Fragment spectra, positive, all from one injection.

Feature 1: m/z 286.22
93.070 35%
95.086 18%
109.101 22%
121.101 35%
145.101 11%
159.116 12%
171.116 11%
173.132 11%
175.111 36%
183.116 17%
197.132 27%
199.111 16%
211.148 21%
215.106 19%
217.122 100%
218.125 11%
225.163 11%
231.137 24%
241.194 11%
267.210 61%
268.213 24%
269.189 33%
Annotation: Small ions: 109.101 C8H13+, 95.086 C7H11+. Retention time: 51.3 min.

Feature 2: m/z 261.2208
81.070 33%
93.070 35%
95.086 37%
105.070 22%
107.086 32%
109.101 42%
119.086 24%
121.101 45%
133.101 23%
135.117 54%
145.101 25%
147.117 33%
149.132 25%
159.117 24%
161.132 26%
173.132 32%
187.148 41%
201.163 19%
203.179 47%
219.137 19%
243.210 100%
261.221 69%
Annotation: Small ions: 173.132 C13H17+, 161.132 C12H17+, 159.117 C12H15+, 149.132 C11H17+, 147.117 C11H15+, 145.101 C11H13+, 135.117 C10H15+, 133.101 C10H13+, 119.086 C9H11+, 109.101 C8H13+, 107.086 C8H11+, 105.070 C8H9+, 95.086 C7H11+, 93.070 C7H9+. Retention time: 51.3 min.

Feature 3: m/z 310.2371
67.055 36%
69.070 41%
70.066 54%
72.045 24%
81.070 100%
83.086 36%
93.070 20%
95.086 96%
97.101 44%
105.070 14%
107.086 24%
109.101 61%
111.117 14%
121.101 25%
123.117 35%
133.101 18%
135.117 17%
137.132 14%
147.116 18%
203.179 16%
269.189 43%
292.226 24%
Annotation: Small ions: 147.116 C11H15+, 137.132 C10H17+, 135.117 C10H15+, 133.101 C10H13+, 123.117 C9H15+, 111.117 C8H15+, 109.101 C8H13+, 107.086 C8H11+, 105.070 C8H9+, 97.101 C7H13+, 95.086 C7H11+, 93.070 C7H9+. Retention time: 51.4 min.

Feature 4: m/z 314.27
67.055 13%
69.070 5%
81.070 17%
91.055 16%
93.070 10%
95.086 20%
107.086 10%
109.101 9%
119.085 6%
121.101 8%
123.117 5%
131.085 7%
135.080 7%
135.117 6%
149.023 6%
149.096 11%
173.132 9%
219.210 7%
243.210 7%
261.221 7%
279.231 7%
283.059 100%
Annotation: Small ions: 123.117 C9H15+, 109.101 C8H13+, 107.086 C8H11+, 95.086 C7H11+, 93.070 C7H9+, 91.055 C7H7+. Often a marker: 91.055 (benzyl or tropylium); isomers are possible. Retention time: 51.5 min.

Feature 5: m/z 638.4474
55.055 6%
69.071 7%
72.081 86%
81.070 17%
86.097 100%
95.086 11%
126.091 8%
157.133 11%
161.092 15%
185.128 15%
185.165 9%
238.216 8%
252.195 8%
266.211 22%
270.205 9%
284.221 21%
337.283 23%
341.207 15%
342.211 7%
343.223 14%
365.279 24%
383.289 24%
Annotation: Small ions: 161.092 C6H13N2O3+, 157.133 C8H17N2O+, 126.091 C7H12NO+, 95.086 C7H11+. Retention time: 51.5 min.

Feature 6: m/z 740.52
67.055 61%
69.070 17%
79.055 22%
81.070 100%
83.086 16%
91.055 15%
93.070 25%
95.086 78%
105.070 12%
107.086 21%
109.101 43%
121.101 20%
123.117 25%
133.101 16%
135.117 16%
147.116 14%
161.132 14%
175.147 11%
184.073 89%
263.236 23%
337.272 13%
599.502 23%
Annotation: Small ions: 161.132 C12H17+, 147.116 C11H15+, 135.117 C10H15+, 133.101 C10H13+, 123.117 C9H15+, 109.101 C8H13+, 107.086 C8H11+, 105.070 C8H9+, 95.086 C7H11+, 93.070 C7H9+, 91.055 C7H7+. Retention time: 51.5 min.

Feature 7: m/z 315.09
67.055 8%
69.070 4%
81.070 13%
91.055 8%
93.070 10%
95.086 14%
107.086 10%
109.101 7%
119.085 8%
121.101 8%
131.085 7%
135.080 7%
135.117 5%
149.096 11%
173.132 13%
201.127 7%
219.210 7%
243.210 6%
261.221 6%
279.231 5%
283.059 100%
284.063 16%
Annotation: Small ions: 173.132 C13H17+, 149.096 C10H13O+, 135.080 C9H11O+, 131.085 C10H11+, 119.085 C9H11+, 109.101 C8H13+, 107.086 C8H11+, 95.086 C7H11+, 93.070 C7H9+, 91.055 C7H7+. Retention time: 51.5 min.

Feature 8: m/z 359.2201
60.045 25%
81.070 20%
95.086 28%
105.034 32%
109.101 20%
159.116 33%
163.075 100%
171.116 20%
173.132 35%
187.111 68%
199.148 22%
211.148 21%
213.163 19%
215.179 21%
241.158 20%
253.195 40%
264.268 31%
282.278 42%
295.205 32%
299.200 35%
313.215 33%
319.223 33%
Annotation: Small ions: 173.132 C13H17+, 171.116 C13H15+, 159.116 C12H15+, 109.101 C8H13+, 95.086 C7H11+. Retention time: 51.6 min.

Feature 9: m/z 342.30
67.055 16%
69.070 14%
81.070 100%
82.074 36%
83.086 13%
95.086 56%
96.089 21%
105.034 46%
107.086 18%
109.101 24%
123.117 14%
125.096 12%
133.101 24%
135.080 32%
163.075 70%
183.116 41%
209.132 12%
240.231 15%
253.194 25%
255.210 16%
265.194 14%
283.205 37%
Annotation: Small ions: 135.080 C9H11O+, 133.101 C10H13+, 125.096 C8H13O+, 123.117 C9H15+, 109.101 C8H13+, 107.086 C8H11+, 95.086 C7H11+, 83.086 C6H11+. Retention time: 51.6 min.

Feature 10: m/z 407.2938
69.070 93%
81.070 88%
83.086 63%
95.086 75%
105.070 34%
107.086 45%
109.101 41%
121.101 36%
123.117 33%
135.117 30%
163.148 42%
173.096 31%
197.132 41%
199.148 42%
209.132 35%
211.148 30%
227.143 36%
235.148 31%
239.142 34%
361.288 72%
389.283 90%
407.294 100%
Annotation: Small ions: 173.096 C12H13O+, 163.148 C12H19+, 135.117 C10H15+, 123.117 C9H15+, 109.101 C8H13+, 107.086 C8H11+, 105.070 C8H9+, 95.086 C7H11+. Retention time: 51.6 min.

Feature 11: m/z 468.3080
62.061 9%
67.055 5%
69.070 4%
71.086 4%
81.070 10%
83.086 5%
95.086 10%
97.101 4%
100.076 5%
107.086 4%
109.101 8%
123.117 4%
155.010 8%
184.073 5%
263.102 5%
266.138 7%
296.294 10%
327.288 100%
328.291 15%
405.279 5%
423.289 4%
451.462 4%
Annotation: Small ions: 109.101 C8H13+, 100.076 C5H10NO+, 95.086 C7H11+. Retention time: 51.7 min.

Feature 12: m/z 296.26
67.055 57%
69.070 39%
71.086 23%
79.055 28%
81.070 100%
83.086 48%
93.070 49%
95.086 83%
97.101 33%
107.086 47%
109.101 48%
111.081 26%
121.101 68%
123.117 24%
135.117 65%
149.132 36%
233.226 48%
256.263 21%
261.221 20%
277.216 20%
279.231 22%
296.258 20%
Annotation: Small ions: 149.132 C11H17+, 135.117 C10H15+, 123.117 C9H15+, 111.081 C7H11O+, 109.101 C8H13+, 107.086 C8H11+, 97.101 C7H13+, 95.086 C7H11+, 93.070 C7H9+. Retention time: 51.7 min.

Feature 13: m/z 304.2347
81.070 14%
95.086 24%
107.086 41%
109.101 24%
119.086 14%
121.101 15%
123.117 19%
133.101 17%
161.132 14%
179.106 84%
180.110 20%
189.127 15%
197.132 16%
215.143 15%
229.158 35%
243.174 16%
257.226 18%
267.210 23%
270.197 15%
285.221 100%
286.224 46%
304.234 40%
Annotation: Small ions: 123.117 C9H15+, 109.101 C8H13+, 107.086 C8H11+, 95.086 C7H11+. Retention time: 51.7 min.

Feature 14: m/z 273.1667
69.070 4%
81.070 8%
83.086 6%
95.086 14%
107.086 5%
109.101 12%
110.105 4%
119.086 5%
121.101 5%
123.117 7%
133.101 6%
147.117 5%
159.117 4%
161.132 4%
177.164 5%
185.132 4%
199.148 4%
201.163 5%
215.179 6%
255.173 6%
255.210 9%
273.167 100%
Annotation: Small ions: 161.132 C12H17+, 159.117 C12H15+, 147.117 C11H15+, 133.101 C10H13+, 123.117 C9H15+, 119.086 C9H11+, 109.101 C8H13+, 107.086 C8H11+. Retention time: 51.8 min.

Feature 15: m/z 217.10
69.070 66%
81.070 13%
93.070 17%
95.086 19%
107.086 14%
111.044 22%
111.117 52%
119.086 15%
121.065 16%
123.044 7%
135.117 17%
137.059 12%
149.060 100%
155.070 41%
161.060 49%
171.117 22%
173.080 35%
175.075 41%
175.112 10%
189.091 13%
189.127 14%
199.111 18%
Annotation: Small ions: 135.117 C10H15+, 111.117 C8H15+, 111.044 C6H7O2+, 107.086 C8H11+, 95.086 C7H11+, 93.070 C7H9+. Retention time: 51.8 min.

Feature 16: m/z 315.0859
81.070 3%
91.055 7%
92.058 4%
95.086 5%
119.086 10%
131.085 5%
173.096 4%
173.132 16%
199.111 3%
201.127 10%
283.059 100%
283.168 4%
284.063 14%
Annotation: Small ions: 119.086 C9H11+, 91.055 C7H7+. Retention time: 51.9 min.

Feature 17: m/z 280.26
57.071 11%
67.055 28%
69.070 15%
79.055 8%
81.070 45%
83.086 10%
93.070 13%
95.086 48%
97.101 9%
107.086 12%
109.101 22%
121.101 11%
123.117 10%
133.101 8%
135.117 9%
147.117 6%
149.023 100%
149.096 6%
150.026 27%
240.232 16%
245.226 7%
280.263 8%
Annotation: No annotation. Retention time: 51.9 min.

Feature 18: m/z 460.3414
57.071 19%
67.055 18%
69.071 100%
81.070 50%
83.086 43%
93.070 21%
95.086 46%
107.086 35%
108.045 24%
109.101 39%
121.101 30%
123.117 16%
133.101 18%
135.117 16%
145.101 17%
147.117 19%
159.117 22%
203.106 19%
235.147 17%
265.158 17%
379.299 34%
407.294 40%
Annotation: Small ions: 159.117 C12H15+, 147.117 C11H15+, 145.101 C11H13+, 135.117 C10H15+, 133.101 C10H13+, 123.117 C9H15+, 109.101 C8H13+, 108.045 C6H6NO+, 107.086 C8H11+, 93.070 C7H9+. Retention time: 51.9 min.

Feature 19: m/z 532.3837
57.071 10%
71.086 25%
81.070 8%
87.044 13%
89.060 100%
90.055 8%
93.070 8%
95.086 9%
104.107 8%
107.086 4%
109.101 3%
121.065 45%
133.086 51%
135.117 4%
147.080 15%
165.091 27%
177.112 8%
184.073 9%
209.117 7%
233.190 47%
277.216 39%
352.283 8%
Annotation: Small ions: 147.080 C10H11O+, 133.086 C6H13O3+, 121.065 C8H9O+, 104.107 C5H14NO+, 95.086 C7H11+, 93.070 C7H9+, 87.044 C4H7O2+. Often a marker: 133.086 (polyethylene glycol unit); isomers are possible. Retention time: 52.0 min.

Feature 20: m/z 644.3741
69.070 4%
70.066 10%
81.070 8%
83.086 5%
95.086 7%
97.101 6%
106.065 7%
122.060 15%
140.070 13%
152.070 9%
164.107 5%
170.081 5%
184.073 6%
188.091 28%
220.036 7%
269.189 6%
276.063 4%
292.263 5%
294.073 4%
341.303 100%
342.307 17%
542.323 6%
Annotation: Small ions: 170.081 C8H12NO3+, 164.107 C10H14NO+, 152.070 C8H10NO2+, 140.070 C7H10NO2+, 122.060 C7H8NO+, 106.065 C7H8N+, 97.101 C7H13+, 95.086 C7H11+. Retention time: 52.1 min.

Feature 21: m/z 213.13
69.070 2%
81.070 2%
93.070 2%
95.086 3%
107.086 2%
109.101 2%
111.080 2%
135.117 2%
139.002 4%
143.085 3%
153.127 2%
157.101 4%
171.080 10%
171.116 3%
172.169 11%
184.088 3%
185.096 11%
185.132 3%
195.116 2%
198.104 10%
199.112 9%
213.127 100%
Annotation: Small ions: 153.127 C10H17O+, 135.117 C10H15+, 111.080 C7H11O+, 109.101 C8H13+, 107.086 C8H11+, 95.086 C7H11+, 93.070 C7H9+. Retention time: 52.2 min.

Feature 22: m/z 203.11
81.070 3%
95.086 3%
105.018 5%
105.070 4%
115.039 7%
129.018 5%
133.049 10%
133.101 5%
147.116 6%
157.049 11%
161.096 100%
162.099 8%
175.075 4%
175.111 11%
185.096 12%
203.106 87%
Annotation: No annotation. Retention time: 52.3 min.

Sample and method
Organism: Aspergillus wentii
Mass spectrometer: Q Exactive
Project: FAC-MS A terreus
Keywords: FAC-MS
MassIVE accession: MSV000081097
